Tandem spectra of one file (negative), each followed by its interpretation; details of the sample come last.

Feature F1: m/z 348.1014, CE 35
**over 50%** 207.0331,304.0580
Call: Tentatively Ampicillin, CC1(C)SC2C(NC(=O)C(N)c3ccccc3)C(=O)N2C1C(=O)O or a related isomer (C16H19N3O4S, [M-H]-). A better scan would help confirm this. Retention time: 1687 s.
Chance of each structure for C16H19N3O4S [M-H]-: Ampicillin, CC1(C)SC2C(NC(=O)C(N)c3ccccc3)C(=O)N2C1C(=O)O, p=0.56; CC1(C)SC2CN(NC(=O)Cc3ccccc3)C(=O)N2C1C(=O)O, p=0.06; Penicillin T, CC1(C)SC2C(NC(=O)Cc3ccc(N)cc3)C(=O)N2C1C(=O)O, p=0.06; cephradine, CC1=C(C(=O)O)N2C(=O)C(NC(=O)C(N)C3=CCC=CC3)C2SC1, p=0.04; something else, p=0.28

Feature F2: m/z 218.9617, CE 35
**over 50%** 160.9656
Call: Ion formula probably C8H5Cl2O3-. Much of the strong signal is not assigned to this ion. Retention time: 1688 s.

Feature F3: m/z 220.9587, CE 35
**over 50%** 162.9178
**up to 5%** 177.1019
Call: Ion formula probably C8H5Cl2O3-. The selected precursor is its M+2 isotope peak. Retention time: 1688 s.

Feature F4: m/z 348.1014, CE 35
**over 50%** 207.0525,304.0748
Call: Tentatively Ampicillin, CC1(C)SC2C(NC(=O)C(N)c3ccccc3)C(=O)N2C1C(=O)O or a related isomer (C16H19N3O4S, [M-H]-). A better scan would help confirm this. Retention time: 1689 s.
Chance of each structure for C16H19N3O4S [M-H]-: Ampicillin, CC1(C)SC2C(NC(=O)C(N)c3ccccc3)C(=O)N2C1C(=O)O, p=0.56; CC1(C)SC2CN(NC(=O)Cc3ccccc3)C(=O)N2C1C(=O)O, p=0.06; Penicillin T, CC1(C)SC2C(NC(=O)Cc3ccc(N)cc3)C(=O)N2C1C(=O)O, p=0.06; cephradine, CC1=C(C(=O)O)N2C(=O)C(NC(=O)C(N)C3=CCC=CC3)C2SC1, p=0.04; something else, p=0.28
Fragment ions: 304.0748 C14H14N3O3S- (loss of C2H4O)

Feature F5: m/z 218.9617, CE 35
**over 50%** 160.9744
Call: Ion formula probably C8H5Cl2O3-. A better scan would help confirm this. Much of the strong signal is not assigned to this ion. Retention time: 1690 s.

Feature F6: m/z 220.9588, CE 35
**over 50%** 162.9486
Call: Composition C8H5Cl2O3-; not identified further. The selected precursor is its M+2 isotope peak. Retention time: 1690 s.

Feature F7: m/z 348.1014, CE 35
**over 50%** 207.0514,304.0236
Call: Ion formula probably C16H18N3O4S-. A better scan would help confirm this. Much of the strong signal is not assigned to this ion. Retention time: 1691 s.

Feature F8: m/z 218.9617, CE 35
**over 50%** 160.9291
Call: Composition C8H5Cl2O3-; not identified further. A better scan would help confirm this. Much of the strong signal is not assigned to this ion. Retention time: 1691 s.

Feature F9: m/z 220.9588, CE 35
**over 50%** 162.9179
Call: Ion formula probably C8H5Cl2O3-. The selected precursor is its M+2 isotope peak. Retention time: 1692 s.

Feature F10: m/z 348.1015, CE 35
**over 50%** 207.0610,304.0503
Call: Tentatively Ampicillin, CC1(C)SC2C(NC(=O)C(N)c3ccccc3)C(=O)N2C1C(=O)O or a related isomer (C16H19N3O4S, [M-H]-). A better scan would help confirm this. Retention time: 1693 s.
Chance of each structure for C16H19N3O4S [M-H]-: Ampicillin, CC1(C)SC2C(NC(=O)C(N)c3ccccc3)C(=O)N2C1C(=O)O, p=0.68; Penicillin T, CC1(C)SC2C(NC(=O)Cc3ccc(N)cc3)C(=O)N2C1C(=O)O, p=0.03; something else, p=0.29
Fragment ions: 207.0610 C10H11N2OS-

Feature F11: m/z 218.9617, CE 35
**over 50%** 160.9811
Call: Ion formula probably C8H5Cl2O3-. A better scan would help confirm this. Much of the strong signal is not assigned to this ion. Retention time: 1693 s.

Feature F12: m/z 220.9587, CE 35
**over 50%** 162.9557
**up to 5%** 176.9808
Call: Composition C8H5Cl2O3-; not identified further. The selected precursor is its M+2 isotope peak. Retention time: 1693 s.

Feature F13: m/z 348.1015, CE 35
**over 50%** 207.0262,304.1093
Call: Tentatively Ampicillin, CC1(C)SC2C(NC(=O)C(N)c3ccccc3)C(=O)N2C1C(=O)O or a related isomer (C16H19N3O4S, [M-H]-). A better scan would help confirm this. Retention time: 1695 s.
Chance of each structure for C16H19N3O4S [M-H]-: Ampicillin, CC1(C)SC2C(NC(=O)C(N)c3ccccc3)C(=O)N2C1C(=O)O, p=0.56; CC1(C)SC2CN(NC(=O)Cc3ccccc3)C(=O)N2C1C(=O)O, p=0.06; Penicillin T, CC1(C)SC2C(NC(=O)Cc3ccc(N)cc3)C(=O)N2C1C(=O)O, p=0.06; cephradine, CC1=C(C(=O)O)N2C(=O)C(NC(=O)C(N)C3=CCC=CC3)C2SC1, p=0.04; something else, p=0.28

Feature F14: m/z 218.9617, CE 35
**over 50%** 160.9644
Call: Ion formula probably C8H5Cl2O3-. Much of the strong signal is not assigned to this ion. Retention time: 1695 s.

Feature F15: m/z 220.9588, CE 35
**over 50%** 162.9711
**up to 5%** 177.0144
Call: [M-H]- of C8H6Cl2O3; best candidate, uncertain: 2,4-Dichlorophenoxyacetic acid, O=C(O)COc1ccc(Cl)cc1Cl. The selected precursor is its M+2 isotope peak. Retention time: 1695 s.

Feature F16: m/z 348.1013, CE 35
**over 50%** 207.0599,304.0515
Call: Tentatively Ampicillin, CC1(C)SC2C(NC(=O)C(N)c3ccccc3)C(=O)N2C1C(=O)O or a related isomer (C16H19N3O4S, [M-H]-). A better scan would help confirm this. Retention time: 1696 s.
Chance of each structure for C16H19N3O4S [M-H]-: Ampicillin, CC1(C)SC2C(NC(=O)C(N)c3ccccc3)C(=O)N2C1C(=O)O, p=0.68; Penicillin T, CC1(C)SC2C(NC(=O)Cc3ccc(N)cc3)C(=O)N2C1C(=O)O, p=0.03; something else, p=0.29
Fragment ions: 207.0599 C10H11N2OS-

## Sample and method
Listed for the study as a whole: Jatropha curcas, blank sample
Instrument: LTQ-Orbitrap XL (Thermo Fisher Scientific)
Sample metadata: dev stage: stage 2; tissue: fruit; isolate: KDRI2022_SE15_JC0002; organism: Jatropha curcas
Dataset: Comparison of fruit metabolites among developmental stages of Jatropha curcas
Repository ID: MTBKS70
